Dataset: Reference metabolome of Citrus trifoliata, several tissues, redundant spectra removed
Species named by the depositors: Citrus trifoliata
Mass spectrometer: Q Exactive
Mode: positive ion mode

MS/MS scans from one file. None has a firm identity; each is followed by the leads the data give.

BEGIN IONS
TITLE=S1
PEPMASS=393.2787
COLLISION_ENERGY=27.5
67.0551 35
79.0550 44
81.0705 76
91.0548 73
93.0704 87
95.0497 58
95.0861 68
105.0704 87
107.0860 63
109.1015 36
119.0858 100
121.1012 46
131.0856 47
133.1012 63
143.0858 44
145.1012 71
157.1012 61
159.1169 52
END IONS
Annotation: C27H37O2+; most likely C27H36O2 as [M+H]+. No structure assigned.
Chance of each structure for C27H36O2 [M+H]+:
3-hydroxy-10'-apo-alpha-carotenal, CC(C=CC=O)=CC=CC=C(C)C=CC=C(C)C=CC1C(C)=CC(O)CC1(C)C, p=37%
none of these, p=63%
Assigned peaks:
67.0551: C5H7+
79.0550: C6H7+
81.0705: C6H9+
91.0548: C7H7+
93.0704: C7H9+
95.0497: C6H7O+
95.0861: C7H11+
105.0704: C8H9+
107.0860: C8H11+
109.1015: C8H13+
119.0858: C9H11+
121.1012: C9H13+
131.0856: C10H11+
133.1012: C10H13+
143.0858: C11H11+
145.1012: C11H13+
157.1012: C12H13+
159.1169: C12H15+

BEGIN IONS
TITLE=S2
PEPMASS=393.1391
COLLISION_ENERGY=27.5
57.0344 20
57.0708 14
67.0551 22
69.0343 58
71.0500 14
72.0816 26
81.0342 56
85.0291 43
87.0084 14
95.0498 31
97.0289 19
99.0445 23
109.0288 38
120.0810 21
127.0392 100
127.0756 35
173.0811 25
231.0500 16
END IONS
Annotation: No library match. Formula: undetermined. Neutral losses: C12H20O10 to 69.0343. Low-mass fragments fit 173.0811 C8H13O4+, 127.0756 C7H11O2+, 127.0392 C6H7O3+, 120.0810 C8H10N+, 109.0288 C6H5O2+, 99.0445 C5H7O2+, 97.0289 C5H5O2+, 95.0498 C6H7O+.

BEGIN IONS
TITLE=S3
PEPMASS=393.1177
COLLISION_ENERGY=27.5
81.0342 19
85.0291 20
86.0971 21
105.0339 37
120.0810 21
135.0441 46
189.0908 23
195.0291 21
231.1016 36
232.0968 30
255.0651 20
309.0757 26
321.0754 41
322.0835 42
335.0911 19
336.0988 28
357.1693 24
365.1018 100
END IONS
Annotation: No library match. Formula: undetermined. Low-mass fragments fit 120.0810 C8H10N+.

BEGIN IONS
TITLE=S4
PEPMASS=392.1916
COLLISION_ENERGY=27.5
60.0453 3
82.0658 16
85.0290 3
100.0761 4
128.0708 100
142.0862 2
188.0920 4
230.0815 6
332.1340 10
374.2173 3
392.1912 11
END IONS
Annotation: Best ion formula, uncertain: C17H30NO9+.
Assigned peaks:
82.0658: C5H8N+
100.0761: C5H10NO+
128.0708: C6H10NO2+
332.1340: C14H22NO8+
392.1912: C17H30NO9+ (precursor)

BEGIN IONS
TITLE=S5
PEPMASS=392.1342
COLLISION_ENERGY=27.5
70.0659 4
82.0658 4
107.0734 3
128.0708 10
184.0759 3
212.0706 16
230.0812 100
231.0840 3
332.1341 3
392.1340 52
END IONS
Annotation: C19H22NO8+; most likely C19H21NO8 as [M+H]+. No structure assigned.
Chance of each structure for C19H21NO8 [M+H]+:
O=C(Cc1ccccn1)c1ccc(OC2OC(CO)C(O)C(O)C2O)cc1O, p=8%
COC(=O)c1cncc(-c2ccc(OC3OC(CO)C(O)C(O)C3O)cc2)c1, p=5%
none of these, p=87%
Assigned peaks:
70.0659: C4H8N+
82.0658: C5H8N+
128.0708: C6H10NO2+
212.0706: C13H10NO2+
230.0812: C13H12NO3+
392.1340: C19H22NO8+ (precursor)

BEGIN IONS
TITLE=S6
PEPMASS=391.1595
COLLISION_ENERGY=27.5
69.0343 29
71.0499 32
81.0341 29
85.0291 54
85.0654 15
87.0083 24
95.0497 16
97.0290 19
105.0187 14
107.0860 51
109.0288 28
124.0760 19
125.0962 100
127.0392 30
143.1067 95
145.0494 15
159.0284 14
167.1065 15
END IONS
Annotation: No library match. Formula: undetermined. Low-mass fragments fit 145.0494 C6H9O4+, 143.1067 C8H15O2+, 127.0392 C6H7O3+, 125.0962 C8H13O+, 124.0760 C7H10NO+, 109.0288 C6H5O2+, 107.0860 C8H11+, 105.0187 C3H5O4+, 97.0290 C5H5O2+, 95.0497 C6H7O+, 87.0083 C3H3O3+, 85.0654 C5H9O+.

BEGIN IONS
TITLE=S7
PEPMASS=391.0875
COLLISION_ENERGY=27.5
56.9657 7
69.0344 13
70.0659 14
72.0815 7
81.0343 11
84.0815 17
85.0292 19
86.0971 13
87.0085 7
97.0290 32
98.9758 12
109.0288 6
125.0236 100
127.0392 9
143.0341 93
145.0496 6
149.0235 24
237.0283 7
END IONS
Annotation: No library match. Formula: undetermined. Low-mass fragments fit 145.0496 C6H9O4+, 143.0341 C6H7O4+, 127.0392 C6H7O3+, 125.0236 C6H5O3+, 109.0288 C6H5O2+, 97.0290 C5H5O2+.

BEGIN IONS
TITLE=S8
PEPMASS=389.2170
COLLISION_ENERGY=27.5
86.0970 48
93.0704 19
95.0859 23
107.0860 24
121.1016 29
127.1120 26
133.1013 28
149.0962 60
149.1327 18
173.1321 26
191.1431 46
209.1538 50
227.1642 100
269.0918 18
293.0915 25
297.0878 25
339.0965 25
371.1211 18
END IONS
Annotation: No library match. Formula: undetermined. Neutral losses: C6H10O5 to 227.1642, C6H12O6 to 209.1538. Low-mass fragments fit 149.1327 C11H17+, 149.0962 C10H13O+, 133.1013 C10H13+, 127.1120 C8H15O+, 121.1016 C9H13+, 107.0860 C8H11+, 95.0859 C7H11+, 93.0704 C7H9+, 86.0970 C5H12N+.

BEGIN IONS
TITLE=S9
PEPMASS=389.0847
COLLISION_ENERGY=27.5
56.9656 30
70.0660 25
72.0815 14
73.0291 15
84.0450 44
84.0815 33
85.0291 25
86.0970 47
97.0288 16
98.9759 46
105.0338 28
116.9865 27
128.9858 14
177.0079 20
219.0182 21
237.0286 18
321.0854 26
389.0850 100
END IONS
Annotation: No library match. Formula: undetermined. Low-mass fragments fit 97.0288 C5H5O2+, 86.0970 C5H12N+.

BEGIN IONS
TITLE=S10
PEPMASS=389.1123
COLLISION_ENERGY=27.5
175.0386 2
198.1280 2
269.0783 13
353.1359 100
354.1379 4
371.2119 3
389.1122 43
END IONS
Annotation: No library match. Formula: undetermined. Neutral losses: HCl to 353.1359.

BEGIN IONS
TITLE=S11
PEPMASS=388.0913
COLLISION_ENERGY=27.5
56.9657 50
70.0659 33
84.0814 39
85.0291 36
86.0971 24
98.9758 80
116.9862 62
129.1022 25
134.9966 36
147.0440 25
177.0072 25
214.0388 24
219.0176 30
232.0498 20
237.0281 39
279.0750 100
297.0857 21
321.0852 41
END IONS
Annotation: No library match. Formula: undetermined. Low-mass fragments fit 129.1022 C6H13N2O+.

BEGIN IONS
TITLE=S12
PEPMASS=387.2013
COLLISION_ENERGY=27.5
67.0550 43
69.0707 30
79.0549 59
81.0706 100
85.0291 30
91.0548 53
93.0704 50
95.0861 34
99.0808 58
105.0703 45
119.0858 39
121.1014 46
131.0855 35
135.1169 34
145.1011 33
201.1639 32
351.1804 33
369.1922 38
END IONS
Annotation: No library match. Formula: undetermined. Neutral losses: H2O to 369.1922, 2 H2O to 351.1804. Low-mass fragments fit 145.1011 C11H13+, 135.1169 C10H15+, 131.0855 C10H11+, 121.1014 C9H13+, 119.0858 C9H11+, 105.0703 C8H9+, 99.0808 C6H11O+, 95.0861 C7H11+, 93.0704 C7H9+, 91.0548 C7H7+.

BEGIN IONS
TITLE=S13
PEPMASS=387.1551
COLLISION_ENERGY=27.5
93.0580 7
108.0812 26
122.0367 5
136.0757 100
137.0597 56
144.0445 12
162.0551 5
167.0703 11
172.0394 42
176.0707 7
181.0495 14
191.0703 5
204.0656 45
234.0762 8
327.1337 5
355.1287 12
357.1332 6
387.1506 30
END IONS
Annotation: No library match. Ranked ion formulas (unconfirmed): C20H23N2O6+ (97% of fragment height). If right, neutral C20H22N2O6, [M+H]+. If C20H23N2O6+: peaks explained: 355.1287 C19H19N2O5+, 327.1337 C18H19N2O4+, 234.0762 C12H12NO4+, 204.0656 C11H10NO3+, 191.0703 C11H11O3+, 181.0495 C9H9O4+, 176.0707 C10H10NO2+, 172.0394 C10H6NO2+, 167.0703 C9H11O3+, 162.0551 C9H8NO2+, 144.0445 C9H6NO+, 137.0597 C8H9O2+, 136.0757 C8H10NO+, 108.0812 C7H10N+. Neutral losses: CH4O to 355.1287.

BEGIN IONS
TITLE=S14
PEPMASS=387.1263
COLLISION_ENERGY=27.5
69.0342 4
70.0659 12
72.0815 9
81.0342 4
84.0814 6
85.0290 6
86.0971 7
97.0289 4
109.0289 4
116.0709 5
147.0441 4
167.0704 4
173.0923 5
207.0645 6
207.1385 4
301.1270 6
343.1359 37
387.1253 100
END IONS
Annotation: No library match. Formula: undetermined. Neutral losses: C3H2O3 to 301.1270, C6H12O6 to 207.0645. Low-mass fragments fit 173.0923 C7H13N2O3+, 116.0709 C5H10NO2+, 109.0289 C6H5O2+, 97.0289 C5H5O2+.

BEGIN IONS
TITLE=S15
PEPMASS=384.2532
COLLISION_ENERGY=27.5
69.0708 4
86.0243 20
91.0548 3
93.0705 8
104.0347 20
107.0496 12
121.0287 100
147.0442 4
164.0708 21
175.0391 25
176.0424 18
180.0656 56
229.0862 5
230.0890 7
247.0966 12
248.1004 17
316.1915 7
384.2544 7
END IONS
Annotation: C24H34NO3+; most likely C24H33NO3 as [M+H]+. No structure assigned.
Assigned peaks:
69.0708: C5H9+
86.0243: C3H4NO2+
93.0705: C7H9+
104.0347: C3H6NO3+
107.0496: C7H7O+
121.0287: C7H5O2+
164.0708: C9H10NO2+
175.0391: C10H7O3+
180.0656: C9H10NO3+
229.0862: C14H13O3+
316.1915: C19H26NO3+
384.2544: C24H34NO3+ (precursor)

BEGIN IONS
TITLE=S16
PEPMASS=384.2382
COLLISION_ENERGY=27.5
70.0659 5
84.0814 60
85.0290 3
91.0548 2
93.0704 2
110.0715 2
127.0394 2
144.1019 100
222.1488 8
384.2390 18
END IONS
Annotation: Best ion formula, uncertain: C20H34NO6+. This spectrum alone may not be enough to confirm it.
Assigned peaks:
222.1488: C13H20NO2+
384.2390: C20H34NO6+ (precursor)

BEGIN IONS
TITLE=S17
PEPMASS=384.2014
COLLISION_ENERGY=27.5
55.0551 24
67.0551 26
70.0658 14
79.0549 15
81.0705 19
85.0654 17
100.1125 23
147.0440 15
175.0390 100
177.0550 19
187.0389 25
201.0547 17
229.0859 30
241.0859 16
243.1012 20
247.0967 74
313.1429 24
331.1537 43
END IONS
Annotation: Best ion formula, uncertain: C19H30NO7+.
Assigned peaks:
55.0551: C4H7+
67.0551: C5H7+
79.0549: C6H7+
81.0705: C6H9+
85.0654: C5H9O+
147.0440: C9H7O2+
175.0390: C10H7O3+
177.0550: C10H9O3+
187.0389: C11H7O3+
201.0547: C12H9O3+
313.1429: C19H21O4+
331.1537: C19H23O5+

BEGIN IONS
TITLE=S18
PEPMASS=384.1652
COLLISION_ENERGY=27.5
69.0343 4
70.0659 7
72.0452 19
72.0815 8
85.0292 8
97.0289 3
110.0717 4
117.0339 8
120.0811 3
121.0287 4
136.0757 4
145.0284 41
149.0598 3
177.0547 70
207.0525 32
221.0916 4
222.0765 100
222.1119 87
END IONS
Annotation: C18H26NO8+; most likely C18H25NO8 as [M+H]+. No structure assigned.
Chance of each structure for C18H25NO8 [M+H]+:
COc1cc(C=CC(=O)N(C)C)ccc1OC1OC(CO)C(O)C(O)C1O (in silico), p=16%
none of these, p=84%
Assigned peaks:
69.0343: C4H5O+
70.0659: C4H8N+
72.0452: C3H6NO+
72.0815: C4H10N+
85.0292: C4H5O2+
117.0339: C8H5O+
121.0287: C7H5O2+
136.0757: C8H10NO+
145.0284: C9H5O2+
177.0547: C10H9O3+
207.0525: C10H9NO4+•
222.0765: C11H12NO4+
222.1119: C12H16NO3+

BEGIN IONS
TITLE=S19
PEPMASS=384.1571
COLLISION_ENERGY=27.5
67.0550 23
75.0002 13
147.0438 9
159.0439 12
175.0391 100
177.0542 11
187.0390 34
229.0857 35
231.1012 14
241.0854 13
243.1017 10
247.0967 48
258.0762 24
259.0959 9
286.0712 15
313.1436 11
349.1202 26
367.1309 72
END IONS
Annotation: Best ion formula, uncertain: C19H27ClNO5+.
Assigned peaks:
67.0550: C5H7+
75.0002: C3H4Cl+
147.0438: C9H7O2+
159.0439: C10H7O2+
175.0391: C10H7O3+
177.0542: C10H9O3+
187.0390: C11H7O3+
229.0857: C11H16ClNO2+•
231.1012: C14H15O3+
243.1017: C12H18ClNO2+•
247.0967: C14H15O4+
313.1436: C16H24ClNO3+•
349.1202: C19H22ClO4+
367.1309: C19H24ClO5+

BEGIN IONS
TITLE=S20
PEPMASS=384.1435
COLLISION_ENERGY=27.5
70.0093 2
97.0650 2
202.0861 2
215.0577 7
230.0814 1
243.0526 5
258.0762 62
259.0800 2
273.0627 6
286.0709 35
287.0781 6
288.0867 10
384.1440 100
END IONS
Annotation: Best ion formula, uncertain: C21H22NO6+.
Assigned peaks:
215.0577: C12H9NO3+•
258.0762: C14H12NO4+
286.0709: C15H12NO5+
288.0867: C15H14NO5+
384.1440: C21H22NO6+ (precursor)

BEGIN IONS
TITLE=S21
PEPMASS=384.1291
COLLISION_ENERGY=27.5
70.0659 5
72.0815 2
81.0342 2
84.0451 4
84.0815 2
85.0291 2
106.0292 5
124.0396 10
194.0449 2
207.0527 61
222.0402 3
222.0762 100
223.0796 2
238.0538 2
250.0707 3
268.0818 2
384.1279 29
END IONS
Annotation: C17H22NO9+; most likely C17H21NO9 as [M+H]+. No structure assigned.
Assigned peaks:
70.0659: C4H8N+
106.0292: C6H4NO+
124.0396: C6H6NO2+
207.0527: C10H9NO4+•
222.0762: C11H12NO4+
384.1279: C17H22NO9+ (precursor)

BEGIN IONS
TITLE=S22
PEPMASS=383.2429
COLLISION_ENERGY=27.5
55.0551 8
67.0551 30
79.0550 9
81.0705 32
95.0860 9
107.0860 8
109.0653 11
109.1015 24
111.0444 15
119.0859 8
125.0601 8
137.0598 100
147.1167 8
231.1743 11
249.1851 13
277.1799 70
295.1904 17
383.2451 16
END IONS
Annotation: C21H35O6+; most likely C21H34O6 as [M+H]+. No structure assigned.
Assigned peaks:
55.0551: C4H7+
67.0551: C5H7+
79.0550: C6H7+
81.0705: C6H9+
95.0860: C7H11+
107.0860: C8H11+
109.0653: C7H9O+
109.1015: C8H13+
111.0444: C6H7O2+
119.0859: C9H11+
125.0601: C7H9O2+
137.0598: C8H9O2+
147.1167: C11H15+
231.1743: C16H23O+
249.1851: C16H25O2+
277.1799: C17H25O3+
295.1904: C17H27O4+
383.2451: C21H35O6+ (precursor)

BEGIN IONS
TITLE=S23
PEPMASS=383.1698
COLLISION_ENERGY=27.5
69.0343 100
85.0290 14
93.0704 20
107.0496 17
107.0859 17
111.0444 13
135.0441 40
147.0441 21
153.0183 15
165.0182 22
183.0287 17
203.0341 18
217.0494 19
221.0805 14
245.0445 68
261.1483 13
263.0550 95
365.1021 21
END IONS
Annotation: Best ion formula, uncertain: C19H27O8+.
Assigned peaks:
69.0343: C4H5O+
85.0290: C4H5O2+
93.0704: C7H9+
107.0496: C7H7O+
107.0859: C8H11+
111.0444: C6H7O2+
135.0441: C8H7O2+
147.0441: C9H7O2+
153.0183: C7H5O4+
165.0182: C8H5O4+
183.0287: C8H7O5+
203.0341: C11H7O4+
221.0805: C12H13O4+
261.1483: C16H21O3+

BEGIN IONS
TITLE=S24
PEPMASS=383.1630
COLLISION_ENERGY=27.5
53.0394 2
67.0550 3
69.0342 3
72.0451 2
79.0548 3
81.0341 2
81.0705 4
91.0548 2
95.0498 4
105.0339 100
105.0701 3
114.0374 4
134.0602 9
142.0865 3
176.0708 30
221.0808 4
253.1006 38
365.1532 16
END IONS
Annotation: Best ion formula, uncertain: C18H27N2O5S+.
Assigned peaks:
81.0705: C6H9+
95.0498: C6H7O+
105.0339: C7H5O+
134.0602: C8H8NO+
176.0708: C10H10NO2+
221.0808: C12H13O4+
253.1006: C12H17N2O2S+
365.1532: C18H25N2O4S+

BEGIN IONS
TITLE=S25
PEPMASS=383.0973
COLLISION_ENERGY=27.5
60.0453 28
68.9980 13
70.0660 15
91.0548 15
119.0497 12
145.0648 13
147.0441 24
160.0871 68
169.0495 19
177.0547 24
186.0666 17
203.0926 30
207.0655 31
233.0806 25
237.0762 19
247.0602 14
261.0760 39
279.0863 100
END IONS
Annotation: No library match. Formula: undetermined. Neutral losses: C6H8O6 to 207.0655. Low-mass fragments fit 169.0495 C8H9O4+, 160.0871 C9H10N3+, 91.0548 C7H7+.
